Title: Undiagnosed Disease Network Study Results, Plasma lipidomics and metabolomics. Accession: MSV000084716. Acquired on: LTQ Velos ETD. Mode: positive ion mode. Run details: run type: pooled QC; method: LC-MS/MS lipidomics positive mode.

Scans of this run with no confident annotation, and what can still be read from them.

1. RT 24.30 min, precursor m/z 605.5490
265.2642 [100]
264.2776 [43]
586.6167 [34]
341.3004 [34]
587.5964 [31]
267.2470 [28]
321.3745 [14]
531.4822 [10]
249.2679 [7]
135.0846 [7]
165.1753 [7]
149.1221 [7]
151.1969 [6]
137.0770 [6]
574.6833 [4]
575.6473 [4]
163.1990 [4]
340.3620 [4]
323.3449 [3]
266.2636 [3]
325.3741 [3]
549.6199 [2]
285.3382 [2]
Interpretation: Best ion formula, uncertain: C39H73O4+. Some main peaks are unassigned, so the spectrum may be mixed.

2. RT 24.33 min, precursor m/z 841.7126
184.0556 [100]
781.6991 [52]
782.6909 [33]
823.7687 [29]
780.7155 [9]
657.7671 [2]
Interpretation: Best ion formula, uncertain: C49H98N2O6P+. A better scan would help confirm this. Some main peaks are unassigned, so the spectrum may be mixed.

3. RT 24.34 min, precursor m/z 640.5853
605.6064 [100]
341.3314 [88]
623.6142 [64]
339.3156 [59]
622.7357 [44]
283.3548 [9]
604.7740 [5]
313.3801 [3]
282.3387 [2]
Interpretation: Best ion formula, uncertain: C39H78NO5+. A better scan would help confirm this. Some main peaks are unassigned, so the spectrum may be mixed.

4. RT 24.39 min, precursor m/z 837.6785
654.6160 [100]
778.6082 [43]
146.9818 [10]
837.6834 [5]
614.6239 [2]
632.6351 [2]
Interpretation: Probably SM 42:1;O2, C47H95N2O6P, as [M+Na]+.
Assigned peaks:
146.9818 C2H5NaO4P+
778.6082 C44H86NNaO6P+ (loss of C3H9N)
837.6834 C47H95N2NaO6P+ (precursor)

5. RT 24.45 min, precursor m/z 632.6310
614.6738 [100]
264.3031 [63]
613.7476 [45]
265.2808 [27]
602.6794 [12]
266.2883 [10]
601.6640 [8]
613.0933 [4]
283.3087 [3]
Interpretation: Reads as inorganic or metal-containing ion. A better scan would help confirm this.

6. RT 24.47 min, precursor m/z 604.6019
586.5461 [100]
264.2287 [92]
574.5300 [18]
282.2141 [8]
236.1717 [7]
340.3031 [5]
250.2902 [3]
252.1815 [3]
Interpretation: The ion is C40H78NO2+. A better scan would help confirm this. Some main peaks are unassigned, so the spectrum may be mixed.

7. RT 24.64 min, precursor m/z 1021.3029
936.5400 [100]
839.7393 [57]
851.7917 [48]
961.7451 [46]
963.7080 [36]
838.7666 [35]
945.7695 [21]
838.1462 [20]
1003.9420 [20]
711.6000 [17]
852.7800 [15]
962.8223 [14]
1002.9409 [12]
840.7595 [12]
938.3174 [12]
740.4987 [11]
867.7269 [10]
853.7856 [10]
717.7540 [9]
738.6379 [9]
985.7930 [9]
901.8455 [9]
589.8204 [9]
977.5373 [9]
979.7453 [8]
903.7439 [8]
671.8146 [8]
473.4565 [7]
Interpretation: Best ion formula, uncertain: C47H54N2NaO22+. This ion alone may not settle the call. Some main peaks are unassigned, so the spectrum may be mixed.

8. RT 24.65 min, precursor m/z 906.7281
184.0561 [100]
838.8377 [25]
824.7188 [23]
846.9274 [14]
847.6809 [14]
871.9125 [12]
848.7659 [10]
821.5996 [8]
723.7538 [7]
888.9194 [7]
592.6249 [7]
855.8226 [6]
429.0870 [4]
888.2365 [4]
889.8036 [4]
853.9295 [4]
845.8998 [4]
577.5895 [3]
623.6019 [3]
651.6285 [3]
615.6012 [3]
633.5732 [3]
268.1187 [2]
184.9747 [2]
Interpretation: Best ion formula, uncertain: C54H101NO7P+. A better scan would help confirm this.

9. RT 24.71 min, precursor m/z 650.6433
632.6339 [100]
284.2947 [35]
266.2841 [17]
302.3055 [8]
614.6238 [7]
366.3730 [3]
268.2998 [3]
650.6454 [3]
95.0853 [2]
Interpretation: A weak lead: Cer 42:1;O2, C42H83NO3, [M+H]+.
Assigned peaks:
266.2841 C18H36N+
284.2947 C18H38NO+
302.3055 C18H40NO2+
614.6238 C42H80NO+ (loss of 2 H2O)
632.6339 C42H82NO2+ (loss of H2O)
650.6454 C42H84NO3+ (precursor)

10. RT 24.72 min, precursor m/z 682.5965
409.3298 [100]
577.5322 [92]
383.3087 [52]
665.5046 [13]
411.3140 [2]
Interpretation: Best ion formula, uncertain: C41H80NO6+.

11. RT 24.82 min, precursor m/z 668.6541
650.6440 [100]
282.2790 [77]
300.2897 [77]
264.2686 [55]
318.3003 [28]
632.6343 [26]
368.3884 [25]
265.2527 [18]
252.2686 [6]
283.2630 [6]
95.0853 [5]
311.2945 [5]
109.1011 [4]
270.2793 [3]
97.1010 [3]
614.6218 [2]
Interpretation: Probably Cer 42:0;O3, C42H85NO4, as [M+H]+.
Assigned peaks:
95.0853 C7H11+
252.2686 C17H34N+
264.2686 C18H34N+
265.2527 C18H33O+
282.2790 C18H36NO+
283.2630 C18H35O2+
300.2897 C18H38NO2+
311.2945 C20H39O2+
318.3003 C18H40NO3+
368.3884 C24H50NO+
632.6343 C42H82NO2+ (loss of 2 H2O)
650.6440 C42H84NO3+ (loss of H2O)

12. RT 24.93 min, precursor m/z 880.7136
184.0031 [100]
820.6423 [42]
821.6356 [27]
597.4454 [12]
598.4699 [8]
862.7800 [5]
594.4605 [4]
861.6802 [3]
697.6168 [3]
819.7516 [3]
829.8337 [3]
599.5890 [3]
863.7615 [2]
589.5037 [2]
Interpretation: Probably PC O-44:4, C52H98NO7P, as [M+H]+. A better scan would help confirm this.

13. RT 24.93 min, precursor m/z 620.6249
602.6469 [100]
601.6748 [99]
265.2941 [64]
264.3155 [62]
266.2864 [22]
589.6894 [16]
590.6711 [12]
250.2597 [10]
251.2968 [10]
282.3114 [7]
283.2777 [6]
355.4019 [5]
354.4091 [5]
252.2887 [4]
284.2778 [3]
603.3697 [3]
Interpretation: Reads as inorganic or metal-containing ion. A better scan would help confirm this.

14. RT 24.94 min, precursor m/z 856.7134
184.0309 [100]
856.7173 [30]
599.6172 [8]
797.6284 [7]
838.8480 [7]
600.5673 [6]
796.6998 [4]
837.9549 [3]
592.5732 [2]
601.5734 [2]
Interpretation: Probably PC O-42:2, C50H98NO7P, as [M+H]+. A better scan would help confirm this.

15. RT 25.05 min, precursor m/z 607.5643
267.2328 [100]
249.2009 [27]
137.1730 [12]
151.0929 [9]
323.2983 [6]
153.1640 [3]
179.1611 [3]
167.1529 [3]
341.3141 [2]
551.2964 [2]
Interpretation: Best ion formula, uncertain: C39H75O4+.

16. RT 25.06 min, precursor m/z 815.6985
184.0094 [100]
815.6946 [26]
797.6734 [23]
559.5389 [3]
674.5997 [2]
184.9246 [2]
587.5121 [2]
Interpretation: Best ion formula, uncertain: C47H96N2O6P+. A better scan would help confirm this. Some main peaks are unassigned, so the spectrum may be mixed.

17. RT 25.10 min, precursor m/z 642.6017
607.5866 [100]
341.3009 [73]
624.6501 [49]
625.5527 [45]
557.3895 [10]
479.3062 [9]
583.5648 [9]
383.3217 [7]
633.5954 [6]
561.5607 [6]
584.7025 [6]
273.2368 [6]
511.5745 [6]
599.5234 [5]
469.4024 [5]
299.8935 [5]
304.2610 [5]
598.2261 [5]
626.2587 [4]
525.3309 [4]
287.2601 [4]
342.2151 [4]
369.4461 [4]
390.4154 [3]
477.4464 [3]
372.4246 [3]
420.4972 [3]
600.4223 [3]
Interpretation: The ion is C39H80NO5+.

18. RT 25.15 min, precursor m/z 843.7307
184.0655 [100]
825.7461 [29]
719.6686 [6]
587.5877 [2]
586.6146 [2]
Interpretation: A weak lead: SM 44:1;O2, C49H99N2O6P, [M+H]+. A better scan would help confirm this.
Assigned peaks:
719.6686 C43H92O5P+ (loss of C6H8N2O)

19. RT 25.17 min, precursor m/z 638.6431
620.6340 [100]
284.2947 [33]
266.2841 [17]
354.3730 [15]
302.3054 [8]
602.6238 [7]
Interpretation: Probably Cer 41:0;O2, C41H83NO3, as [M+H]+.
Assigned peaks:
266.2841 C18H36N+
284.2947 C18H38NO+
302.3054 C18H40NO2+
354.3730 C23H48NO+
602.6238 C41H80NO+ (loss of 2 H2O)
620.6340 C41H82NO2+ (loss of H2O)
